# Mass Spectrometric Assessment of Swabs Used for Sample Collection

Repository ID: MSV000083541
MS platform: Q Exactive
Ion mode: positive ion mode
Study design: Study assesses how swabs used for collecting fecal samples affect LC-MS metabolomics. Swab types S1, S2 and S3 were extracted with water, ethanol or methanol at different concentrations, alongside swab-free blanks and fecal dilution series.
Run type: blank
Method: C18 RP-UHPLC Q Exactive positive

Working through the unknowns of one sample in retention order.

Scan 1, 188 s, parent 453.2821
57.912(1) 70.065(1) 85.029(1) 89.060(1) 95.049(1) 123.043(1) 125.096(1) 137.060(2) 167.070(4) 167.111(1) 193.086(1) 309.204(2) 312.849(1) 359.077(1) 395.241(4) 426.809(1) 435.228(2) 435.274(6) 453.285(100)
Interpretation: Fragments with one fitting formula: 137.060 C8H9O2+, 95.049 C6H7O+, 89.060 C4H9O2+, 85.029 C4H5O2+, 70.065 C4H8N+. Commonly read as 89.060 (polyethylene glycol unit), 70.065 (proline immonium), though other structures fit.

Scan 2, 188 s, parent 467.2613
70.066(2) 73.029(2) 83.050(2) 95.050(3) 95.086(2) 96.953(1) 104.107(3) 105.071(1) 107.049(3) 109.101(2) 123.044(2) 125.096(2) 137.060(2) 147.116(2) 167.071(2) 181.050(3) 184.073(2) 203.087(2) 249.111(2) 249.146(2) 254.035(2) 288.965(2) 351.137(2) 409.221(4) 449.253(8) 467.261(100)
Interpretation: Fragments with one fitting formula: 167.071 C9H11O3+, 147.116 C11H15+, 125.096 C8H13O+, 109.101 C8H13+, 107.049 C7H7O+, 104.107 C5H14NO+, 95.050 C6H7O+, 83.050 C5H7O+, 73.029 C3H5O2+, 70.066 C4H8N+. Commonly read as 104.107 (choline), 70.066 (proline immonium), though other structures fit.

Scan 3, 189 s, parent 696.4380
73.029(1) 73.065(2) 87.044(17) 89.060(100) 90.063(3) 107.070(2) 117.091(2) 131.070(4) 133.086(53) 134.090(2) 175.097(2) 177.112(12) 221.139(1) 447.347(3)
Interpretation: Likely HO-PEG15-OH, OCCOCCOCCOCCOCCOCCOCCOCCOCCOCCOCCOCCOCCOCCOCCO (C30H62O16, [M+NH4]+).
Candidates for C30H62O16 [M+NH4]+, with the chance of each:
- HO-PEG15-OH, OCCOCCOCCOCCOCCOCCOCCOCCOCCOCCOCCOCCOCCOCCOCCO: 0.89
- other: 0.11
Peak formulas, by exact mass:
- 87.044 = C4H7O2+
- 89.060 = C4H9O2+
- 131.070 = C6H11O3+
- 133.086 = C6H13O3+
- 177.112 = C8H17O4+

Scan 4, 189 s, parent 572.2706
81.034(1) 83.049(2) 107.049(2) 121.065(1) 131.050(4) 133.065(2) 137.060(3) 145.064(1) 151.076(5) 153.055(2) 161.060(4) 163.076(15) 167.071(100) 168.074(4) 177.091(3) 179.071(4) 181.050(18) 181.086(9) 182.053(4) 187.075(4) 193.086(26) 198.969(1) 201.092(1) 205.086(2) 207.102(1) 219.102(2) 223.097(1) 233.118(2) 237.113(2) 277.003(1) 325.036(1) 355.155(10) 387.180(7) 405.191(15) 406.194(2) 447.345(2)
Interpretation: [M+NH4]+ of C27H38O12; a weak lead is Ssioriside, COc1cc(CC(CO)C(COC2OCC(O)C(O)C2O)Cc2cc(OC)c(O)c(OC)c2)cc(OC)c1O or something close to it.
Candidates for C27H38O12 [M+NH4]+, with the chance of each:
- Ssioriside, COc1cc(CC(CO)C(COC2OCC(O)C(O)C2O)Cc2cc(OC)c(O)c(OC)c2)cc(OC)c1O: 0.68
- other: 0.32
Peak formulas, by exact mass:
- 151.076 = C9H11O2+
- 161.060 = C10H9O2+
- 163.076 = C10H11O2+
- 167.071 = C9H11O3+
- 179.071 = C10H11O3+
- 181.050 = C9H9O4+
- 181.086 = C10H13O3+
- 193.086 = C11H13O3+
- 405.191 = C22H29O7+

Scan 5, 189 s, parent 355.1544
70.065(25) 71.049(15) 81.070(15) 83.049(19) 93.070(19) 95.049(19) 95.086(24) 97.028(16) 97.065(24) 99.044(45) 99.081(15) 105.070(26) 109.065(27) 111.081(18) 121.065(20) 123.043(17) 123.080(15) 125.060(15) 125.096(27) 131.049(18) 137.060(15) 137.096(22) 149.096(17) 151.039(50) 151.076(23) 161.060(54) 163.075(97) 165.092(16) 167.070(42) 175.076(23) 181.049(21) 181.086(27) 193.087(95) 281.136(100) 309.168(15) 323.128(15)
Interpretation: Losses from the precursor: CH4O to 323.128. Fragments with one fitting formula: 151.076 C9H11O2+, 149.096 C10H13O+, 137.096 C9H13O+, 125.096 C8H13O+, 125.060 C7H9O2+, 123.080 C8H11O+, 121.065 C8H9O+, 111.081 C7H11O+, 109.065 C7H9O+, 105.070 C8H9+, 99.081 C6H11O+, 99.044 C5H7O2+, 97.065 C6H9O+, 97.028 C5H5O2+, 95.086 C7H11+, 95.049 C6H7O+, 93.070 C7H9+, 83.049 C5H7O+, 81.070 C6H9+, 71.049 C4H7O+, 70.065 C4H8N+. Commonly read as 70.065 (proline immonium), though other structures fit.

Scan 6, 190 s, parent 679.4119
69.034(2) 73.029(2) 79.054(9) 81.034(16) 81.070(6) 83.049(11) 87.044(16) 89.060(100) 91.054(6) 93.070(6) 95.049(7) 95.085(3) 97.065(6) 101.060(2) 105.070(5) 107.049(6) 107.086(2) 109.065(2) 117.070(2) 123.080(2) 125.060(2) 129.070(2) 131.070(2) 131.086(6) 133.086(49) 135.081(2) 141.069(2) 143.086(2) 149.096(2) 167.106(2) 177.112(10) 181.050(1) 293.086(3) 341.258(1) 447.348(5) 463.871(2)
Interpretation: [M+H]+ of C30H62O16; best candidate, uncertain: HO-PEG15-OH, OCCOCCOCCOCCOCCOCCOCCOCCOCCOCCOCCOCCOCCOCCOCCO.
Candidates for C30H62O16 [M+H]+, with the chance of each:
- HO-PEG15-OH, OCCOCCOCCOCCOCCOCCOCCOCCOCCOCCOCCOCCOCCOCCOCCO: 0.56
- other: 0.44
Peak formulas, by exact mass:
- 79.054 = C6H7+
- 81.034 = C5H5O+
- 81.070 = C6H9+
- 83.049 = C5H7O+
- 87.044 = C4H7O2+
- 89.060 = C4H9O2+
- 91.054 = C7H7+
- 93.070 = C7H9+
- 95.049 = C6H7O+
- 97.065 = C6H9O+
- 105.070 = C8H9+
- 107.049 = C7H7O+
- 131.086 = C10H11+
- 133.086 = C6H13O3+
- 177.112 = C8H17O4+

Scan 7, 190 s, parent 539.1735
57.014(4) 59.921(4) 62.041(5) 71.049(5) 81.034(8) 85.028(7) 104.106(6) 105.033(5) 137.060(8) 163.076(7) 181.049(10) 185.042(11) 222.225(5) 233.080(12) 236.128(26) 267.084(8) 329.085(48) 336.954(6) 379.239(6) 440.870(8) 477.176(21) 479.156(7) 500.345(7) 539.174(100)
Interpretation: Tentative composition C23H32NaO13+.
Candidates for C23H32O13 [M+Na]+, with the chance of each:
- COC(=O)CCc1ccc(OC)cc1OC1OC(COC(=O)CC(C)(O)CC(=O)O)C(O)C(O)C1O: 0.10
- COc1cc(C=CCO)cc(OC)c1OC1OC(COC(=O)CC(C)(O)CC(=O)O)C(O)C(O)C1O: 0.06
- other: 0.84
Peak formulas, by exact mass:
- 71.049 = C4H7O+
- 81.034 = C5H5O+
- 85.028 = C4H5O2+
- 105.033 = C7H5O+
- 137.060 = C8H9O2+
- 163.076 = C10H11O2+
- 181.049 = C9H9O4+
- 185.042 = C6H10NaO5+
- 233.080 = C13H13O4+
- 267.084 = C11H16NaO6+
- 329.085 = C12H18NaO9+
- 479.156 = C23H27O11+
- 539.174 = C23H32NaO13+ (precursor)

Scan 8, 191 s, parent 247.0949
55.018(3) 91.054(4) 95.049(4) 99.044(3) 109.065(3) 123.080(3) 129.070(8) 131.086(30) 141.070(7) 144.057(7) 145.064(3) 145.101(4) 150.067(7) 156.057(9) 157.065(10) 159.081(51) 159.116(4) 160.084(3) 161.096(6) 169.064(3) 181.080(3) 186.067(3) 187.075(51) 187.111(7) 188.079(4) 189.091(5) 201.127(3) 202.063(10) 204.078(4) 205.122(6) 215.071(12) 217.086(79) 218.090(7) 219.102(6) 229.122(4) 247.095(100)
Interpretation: Fragments with one fitting formula: 145.101 C11H13+, 141.070 C11H9+, 131.086 C10H11+, 129.070 C10H9+, 95.049 C6H7O+, 91.054 C7H7+.
